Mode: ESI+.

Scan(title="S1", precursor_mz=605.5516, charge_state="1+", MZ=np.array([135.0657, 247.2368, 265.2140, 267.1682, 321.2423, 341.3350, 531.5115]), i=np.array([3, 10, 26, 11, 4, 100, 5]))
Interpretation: Tentative composition C39H73O4+. A better scan would help confirm this. Much of the strong signal is not assigned to this ion. Retention 1158 s.

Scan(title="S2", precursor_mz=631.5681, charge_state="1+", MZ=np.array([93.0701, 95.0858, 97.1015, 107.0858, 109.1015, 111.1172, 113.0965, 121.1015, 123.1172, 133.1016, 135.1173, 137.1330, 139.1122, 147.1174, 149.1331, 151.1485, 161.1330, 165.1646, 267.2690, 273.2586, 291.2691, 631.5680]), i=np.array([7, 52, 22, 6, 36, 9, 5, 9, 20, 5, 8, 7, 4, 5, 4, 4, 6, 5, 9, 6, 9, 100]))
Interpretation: C41H75O4+; most likely C41H76O5 as [M+H-H2O]+. No structure assigned. Class: Glycerolipids. Retention 1163 s.
Annotated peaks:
  93.0701 = C7H9+
  95.0858 = C7H11+
  97.1015 = C7H13+
  107.0858 = C8H11+
  109.1015 = C8H13+
  111.1172 = C8H15+
  113.0965 = C7H13O+
  121.1015 = C9H13+
  123.1172 = C9H15+
  133.1016 = C10H13+
  135.1173 = C10H15+
  137.1330 = C10H17+
  139.1122 = C9H15O+
  147.1174 = C11H15+
  149.1331 = C11H17+
  151.1485 = C11H19+
  161.1330 = C12H17+
  165.1646 = C12H21+
  267.2690 = C18H35O+
  273.2586 = C20H33+
  291.2691 = C20H35O+
  631.5680 = C41H75O4+ precursor

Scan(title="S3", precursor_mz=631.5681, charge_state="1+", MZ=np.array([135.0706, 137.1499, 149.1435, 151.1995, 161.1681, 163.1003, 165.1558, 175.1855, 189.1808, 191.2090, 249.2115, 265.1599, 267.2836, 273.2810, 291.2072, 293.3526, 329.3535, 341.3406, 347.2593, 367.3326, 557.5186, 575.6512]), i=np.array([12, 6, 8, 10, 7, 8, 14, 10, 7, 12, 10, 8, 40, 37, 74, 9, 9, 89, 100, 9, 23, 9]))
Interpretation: Tentative composition C41H75O4+. Retention 1163 s.

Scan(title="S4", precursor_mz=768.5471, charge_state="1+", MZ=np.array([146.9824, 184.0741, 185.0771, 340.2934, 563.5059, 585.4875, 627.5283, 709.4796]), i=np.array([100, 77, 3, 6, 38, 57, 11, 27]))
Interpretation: Ion formula C43H77NO8P+; adduct and structure open. Class: Glycerophospholipids. What was isolated is the M+2 isotope of that ion. Retention 1166 s.

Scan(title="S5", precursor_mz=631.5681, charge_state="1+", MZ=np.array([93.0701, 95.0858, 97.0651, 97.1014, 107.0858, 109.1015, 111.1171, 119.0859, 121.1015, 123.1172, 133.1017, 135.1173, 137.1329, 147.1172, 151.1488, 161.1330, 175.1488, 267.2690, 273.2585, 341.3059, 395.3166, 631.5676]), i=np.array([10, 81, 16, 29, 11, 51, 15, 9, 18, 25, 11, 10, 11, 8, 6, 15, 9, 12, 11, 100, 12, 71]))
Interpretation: C41H75O4+; most likely C41H76O5 as [M+H-H2O]+. No structure assigned. Class: Glycerolipids. Retention 1172 s.
Annotated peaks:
  93.0701 = C7H9+
  95.0858 = C7H11+
  97.0651 = C6H9O+
  97.1014 = C7H13+
  107.0858 = C8H11+
  109.1015 = C8H13+
  111.1171 = C8H15+
  119.0859 = C9H11+
  121.1015 = C9H13+
  123.1172 = C9H15+
  133.1017 = C10H13+
  135.1173 = C10H15+
  137.1329 = C10H17+
  147.1172 = C11H15+
  151.1488 = C11H19+
  161.1330 = C12H17+
  175.1488 = C13H19+
  267.2690 = C18H35O+
  273.2585 = C20H33+
  341.3059 = C21H41O3+
  395.3166 = C24H43O4+
  631.5676 = C41H75O4+ precursor

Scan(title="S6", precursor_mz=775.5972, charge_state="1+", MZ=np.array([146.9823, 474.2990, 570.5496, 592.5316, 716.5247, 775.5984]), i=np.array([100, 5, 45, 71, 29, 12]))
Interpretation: Tentative composition C42H84N2O8P+. Class: Glycerophospholipids. A better scan would help confirm this. Retention 1172 s.
Annotated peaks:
  474.2990 = C24H45NO6P+
  592.5316 = C37H70NO4+ (loss of C5H14NO4P)
  716.5247 = C39H75NO8P+ (loss of C3H9N)
  775.5984 = C42H84N2O8P+ precursor

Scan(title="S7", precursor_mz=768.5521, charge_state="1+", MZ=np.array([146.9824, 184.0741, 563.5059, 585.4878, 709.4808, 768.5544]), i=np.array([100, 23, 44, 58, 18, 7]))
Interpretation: C41H80NNaO8P+; most likely C41H80NO8P as [M+Na]+. No structure assigned. Class: Glycerophospholipids. Retention 1175 s.
Annotated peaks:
  146.9824 = C2H5NaO4P+
  563.5059 = C36H67O4+
  709.4808 = C38H71NaO8P+ (loss of C3H9N)
  768.5544 = C41H80NNaO8P+ precursor

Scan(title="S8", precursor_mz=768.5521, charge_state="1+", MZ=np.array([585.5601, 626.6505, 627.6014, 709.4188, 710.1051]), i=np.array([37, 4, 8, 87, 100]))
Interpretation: Tentative composition C41H80NNaO8P+. A better scan would help confirm this. Much of the strong signal is not assigned to this ion. Retention 1176 s.

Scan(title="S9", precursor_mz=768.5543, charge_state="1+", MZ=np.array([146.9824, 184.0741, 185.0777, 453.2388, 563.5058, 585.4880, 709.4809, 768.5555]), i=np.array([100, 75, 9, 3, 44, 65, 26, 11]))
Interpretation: C41H80NNaO8P+; most likely C41H80NO8P as [M+Na]+. No structure assigned. Class: Glycerophospholipids. Retention 1184 s.
Annotated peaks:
  146.9824 = C2H5NaO4P+
  563.5058 = C36H67O4+
  709.4809 = C38H71NaO8P+ (loss of C3H9N)
  768.5555 = C41H80NNaO8P+ precursor

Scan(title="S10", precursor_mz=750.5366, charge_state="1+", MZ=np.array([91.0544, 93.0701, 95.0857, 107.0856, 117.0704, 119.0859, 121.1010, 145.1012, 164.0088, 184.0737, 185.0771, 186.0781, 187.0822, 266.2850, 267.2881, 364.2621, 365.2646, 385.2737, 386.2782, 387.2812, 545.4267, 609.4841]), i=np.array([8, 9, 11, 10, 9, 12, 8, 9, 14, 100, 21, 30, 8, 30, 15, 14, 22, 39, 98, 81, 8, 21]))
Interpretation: Small ions: 145.1012 C11H13+, 121.1010 C9H13+, 119.0859 C9H11+, 117.0704 C9H9+, 107.0856 C8H11+, 95.0857 C7H11+, 93.0701 C7H9+, 91.0544 C7H7+. No formula scored well. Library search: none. Retention 1186 s.

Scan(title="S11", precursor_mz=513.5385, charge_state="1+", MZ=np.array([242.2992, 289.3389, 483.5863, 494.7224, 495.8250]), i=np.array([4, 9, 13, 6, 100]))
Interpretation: Reads as inorganic or metal-containing ion. A better scan would help confirm this. Retention 1187 s.

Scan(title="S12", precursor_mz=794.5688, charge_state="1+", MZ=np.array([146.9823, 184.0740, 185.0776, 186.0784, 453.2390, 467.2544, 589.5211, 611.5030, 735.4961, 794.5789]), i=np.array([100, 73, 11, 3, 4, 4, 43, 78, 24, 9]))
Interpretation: Tentative composition C43H82NNaO8P+. Class: Glycerophospholipids. Retention 1191 s.
Annotated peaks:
  146.9823 = C2H5NaO4P+
  735.4961 = C40H73NaO8P+ (loss of C3H9N)
  794.5789 = C43H82NNaO8P+ precursor

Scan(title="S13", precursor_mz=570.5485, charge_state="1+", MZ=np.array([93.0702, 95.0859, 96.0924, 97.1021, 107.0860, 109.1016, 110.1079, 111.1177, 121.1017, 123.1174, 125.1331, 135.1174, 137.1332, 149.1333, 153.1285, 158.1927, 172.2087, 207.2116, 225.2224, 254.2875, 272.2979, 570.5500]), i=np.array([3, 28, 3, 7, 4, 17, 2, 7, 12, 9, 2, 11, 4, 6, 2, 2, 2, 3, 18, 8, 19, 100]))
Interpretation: Small ions: 153.1285 C10H17O+, 149.1333 C11H17+, 137.1332 C10H17+, 135.1174 C10H15+, 125.1331 C9H17+, 123.1174 C9H15+, 121.1017 C9H13+, 111.1177 C8H15+, 109.1016 C8H13+, 107.0860 C8H11+, 97.1021 C7H13+, 95.0859 C7H11+, 93.0702 C7H9+. No formula scored well. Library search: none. Retention 1198 s.

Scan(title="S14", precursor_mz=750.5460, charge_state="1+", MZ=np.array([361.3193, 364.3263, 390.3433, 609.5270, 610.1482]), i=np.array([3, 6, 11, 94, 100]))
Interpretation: Tentative composition C43H77NO7P+. Class: Glycerophospholipids. Retention 1205 s.
Annotated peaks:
  609.5270 = C41H69O3+ (loss of C2H8NO4P)

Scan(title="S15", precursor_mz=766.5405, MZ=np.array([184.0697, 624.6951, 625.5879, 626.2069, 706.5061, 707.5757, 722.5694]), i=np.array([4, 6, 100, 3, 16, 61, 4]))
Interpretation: Ion formula C43H77NO8P+; adduct and structure open. A better scan would help confirm this. Much of the strong signal is not assigned to this ion. Retention 1206 s.

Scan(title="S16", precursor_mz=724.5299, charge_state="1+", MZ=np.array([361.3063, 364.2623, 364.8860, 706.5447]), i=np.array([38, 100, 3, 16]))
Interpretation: Tentative composition C41H75NO7P+. Class: Glycerophospholipids. Retention 1222 s.
Annotated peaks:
  364.2623 = C18H39NO4P+

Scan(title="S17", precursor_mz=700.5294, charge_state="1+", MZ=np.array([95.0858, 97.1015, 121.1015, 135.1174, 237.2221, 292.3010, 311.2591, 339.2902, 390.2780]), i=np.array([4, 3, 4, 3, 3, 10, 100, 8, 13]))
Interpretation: Probably PE O-34:3, C39H74NO7P, as [M+H]+. Retention 1222 s.
Annotated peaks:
  292.3010 = C20H38N+
  311.2591 = C19H35O3+
  339.2902 = C21H39O3+
  390.2780 = C20H41NO4P+

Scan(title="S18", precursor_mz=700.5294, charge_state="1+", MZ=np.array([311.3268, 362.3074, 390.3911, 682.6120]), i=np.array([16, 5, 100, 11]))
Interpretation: Tentative composition C39H75NO7P+. A better scan would help confirm this. Retention 1222 s.

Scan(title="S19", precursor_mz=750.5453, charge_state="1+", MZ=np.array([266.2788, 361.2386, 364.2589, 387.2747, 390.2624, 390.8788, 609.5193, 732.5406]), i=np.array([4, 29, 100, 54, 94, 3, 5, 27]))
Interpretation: Tentative composition C43H77NO7P+. Retention 1230 s.

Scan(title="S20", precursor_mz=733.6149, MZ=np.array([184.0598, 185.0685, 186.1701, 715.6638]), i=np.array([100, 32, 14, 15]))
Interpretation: Tentative composition C41H84N2O6P+. What was isolated is the M+2 isotope of that ion. Retention 1232 s.

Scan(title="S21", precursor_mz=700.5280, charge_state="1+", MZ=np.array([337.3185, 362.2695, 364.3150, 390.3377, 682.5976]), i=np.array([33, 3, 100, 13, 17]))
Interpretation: Tentative composition C39H75NO7P+. A better scan would help confirm this. Retention 1236 s.
Annotated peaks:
  390.3377 = C25H44NO2+

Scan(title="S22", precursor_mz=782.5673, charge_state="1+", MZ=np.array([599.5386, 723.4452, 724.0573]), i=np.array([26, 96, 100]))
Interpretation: Ion formula C42H82NNaO8P+; adduct and structure open. A better scan would help confirm this. Much of the strong signal is not assigned to this ion. Retention 1239 s.

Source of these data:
Species: Homo sapiens
MS platform: LTQ Orbitrap Velos
Material: cells
Treatment: viral protein NSP10 plasmid
Time: 48 h
Strain: HEK293T
Dataset: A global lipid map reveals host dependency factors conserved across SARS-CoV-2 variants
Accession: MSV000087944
